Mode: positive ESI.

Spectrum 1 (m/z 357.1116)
# MAIN PEAKS, over 10%
153.056; 165.000 [C8H5O2S+]; 179.017 [C9H7O2S+]; 194.079; 197.027 [C9H9O3S+]; 209.026 [C10H9O3S+]; 298.072
# OTHER PEAKS, up to 10%
85.029 [C4H5O2+]; 127.038 [C6H7O3+]; 131.048; 132.012; 138.029; 145.051; 146.030; 149.006 [C8H5OS+]; 151.020 [C8H7OS+]; 162.059; 163.056; 165.050; 166.004; 167.015; 167.068; 177.054 [C10H9O3+]; 178.065; 180.021; 181.022; 193.073; 194.003; 198.030; 199.041 [C9H11O3S+]; 205.072; 210.029; 211.024 [C9H7O6+]; 252.066; 286.073 [C12H16NO5S+ (loss of C3H5NO)]; 299.078
C15H21N2O6S+; most likely C15H20N2O6S as [M+H]+. No structure assigned. tR 25 s.

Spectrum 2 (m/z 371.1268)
# MAIN PEAKS, over 10%
151.021 [C8H7OS+]; 167.069 [C9H11O3+]; 179.015 [C9H7O2S+]; 223.042 [C11H11O3S+]; 224.045; 312.090 [C14H18NO5S+ (loss of C2H5NO)]
# OTHER PEAKS, up to 10%
107.050; 148.076; 152.024; 153.037; 161.014; 161.056; 163.016; 168.071; 176.071 [C10H10NO2+]; 181.030; 181.085; 190.009; 191.016 [C10H7O2S+]; 191.069 [C11H11O3+]; 192.071; 193.030; 193.082; 207.088; 208.018; 208.095; 209.100; 211.042 [C10H11O3S+]; 213.058; 219.086; 225.038 [C10H9O6+]; 234.059; 280.062; 300.088; 313.093
C16H23N2O6S+; most likely C16H22N2O6S as [M+H]+. No structure assigned. tR 33 s.

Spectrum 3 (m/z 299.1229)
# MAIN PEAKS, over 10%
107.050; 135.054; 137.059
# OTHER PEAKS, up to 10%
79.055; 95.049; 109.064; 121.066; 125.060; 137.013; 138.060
Small ions: 125.060 C7H9O2+, 107.050 C7H7O+. tR 50 s.

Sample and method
Source given for the study: food metagenome
Acquired on: maXis
Preparation in this study: Standard ethanol extraction; C18 reversed-phase UHPLC; Bruker maXis Impact QTOF, positive polarity LC-MS/MS.
Study design: Global FoodOmics survey of grain, nut, seed and legume foods, each extracted with ethanol and profiled by untargeted LC-MS/MS. The runs compare food types; no intervention is applied.
Extract: ethanol
Method: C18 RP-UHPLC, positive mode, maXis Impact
Dataset: GFOP - Food - Plate11 grain nut
Keywords: Global FoodOmics, GFOP, food, grain, nut, metabolome
